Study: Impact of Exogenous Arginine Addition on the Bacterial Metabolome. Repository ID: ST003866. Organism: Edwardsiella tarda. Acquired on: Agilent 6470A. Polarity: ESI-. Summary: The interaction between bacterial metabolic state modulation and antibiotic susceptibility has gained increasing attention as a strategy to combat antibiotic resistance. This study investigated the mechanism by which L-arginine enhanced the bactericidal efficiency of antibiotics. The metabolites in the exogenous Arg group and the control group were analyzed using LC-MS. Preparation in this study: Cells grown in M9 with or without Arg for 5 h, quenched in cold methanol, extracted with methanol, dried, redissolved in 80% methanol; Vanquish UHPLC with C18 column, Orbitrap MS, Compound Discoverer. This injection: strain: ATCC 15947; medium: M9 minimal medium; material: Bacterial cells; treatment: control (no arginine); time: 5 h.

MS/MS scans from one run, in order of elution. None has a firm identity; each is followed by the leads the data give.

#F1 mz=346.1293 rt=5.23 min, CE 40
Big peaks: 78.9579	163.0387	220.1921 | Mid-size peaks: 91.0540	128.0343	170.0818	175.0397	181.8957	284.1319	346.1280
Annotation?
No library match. No formula scored well.

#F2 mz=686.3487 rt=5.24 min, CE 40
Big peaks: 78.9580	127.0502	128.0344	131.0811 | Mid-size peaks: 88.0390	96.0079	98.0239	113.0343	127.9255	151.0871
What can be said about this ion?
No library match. No formula scored well.

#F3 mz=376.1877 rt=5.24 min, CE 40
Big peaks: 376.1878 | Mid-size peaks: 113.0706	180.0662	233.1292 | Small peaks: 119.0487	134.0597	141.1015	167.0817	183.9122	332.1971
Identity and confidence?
Tentatively Val-Pro-Tyr, CC(C)C(N)C(=O)N1CCCC1C(=O)NC(Cc1ccc(O)cc1)C(=O)O or a related isomer (C19H27N3O5, [M-H]-). Class: Carboxylic acids and derivatives.
Annotated peaks: 113.0706 C5H9N2O-; 119.0487 C8H7O-; 134.0597 C8H8NO-; 141.1015 C7H13N2O-; 167.0817 C8H11N2O2-; 180.0662 C9H10NO3-; 233.1292 C13H17N2O2-; 332.1971 C18H26N3O3- (loss of CO2); 376.1878 C19H26N3O5- precursor
Possible structures for C19H27N3O5 [M-H]- (probability): Val-Pro-Tyr, CC(C)C(N)C(=O)N1CCCC1C(=O)NC(Cc1ccc(O)cc1)C(=O)O 0.56; not listed 0.44

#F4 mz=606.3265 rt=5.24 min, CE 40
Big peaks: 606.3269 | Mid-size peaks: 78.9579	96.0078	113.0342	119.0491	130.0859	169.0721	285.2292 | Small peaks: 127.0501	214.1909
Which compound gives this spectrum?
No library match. No formula scored well.

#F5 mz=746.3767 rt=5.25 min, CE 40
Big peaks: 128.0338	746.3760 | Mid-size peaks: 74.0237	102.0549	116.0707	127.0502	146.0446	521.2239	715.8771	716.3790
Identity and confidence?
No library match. No formula scored well.

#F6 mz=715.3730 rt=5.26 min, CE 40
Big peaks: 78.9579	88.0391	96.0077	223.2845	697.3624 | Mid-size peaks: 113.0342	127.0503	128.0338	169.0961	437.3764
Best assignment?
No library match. Tentative formulas, best first: C26H60N4O16P- (score 0.45, explains 84%). Mass differences fit H2O to 697.3624.

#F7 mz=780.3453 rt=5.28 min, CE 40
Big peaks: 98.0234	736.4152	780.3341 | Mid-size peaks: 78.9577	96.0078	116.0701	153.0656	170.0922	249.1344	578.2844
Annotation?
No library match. No formula scored well. The spectrum may be mixed.

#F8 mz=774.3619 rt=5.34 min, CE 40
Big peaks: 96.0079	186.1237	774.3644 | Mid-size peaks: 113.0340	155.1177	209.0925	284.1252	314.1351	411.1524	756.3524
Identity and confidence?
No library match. No formula scored well.
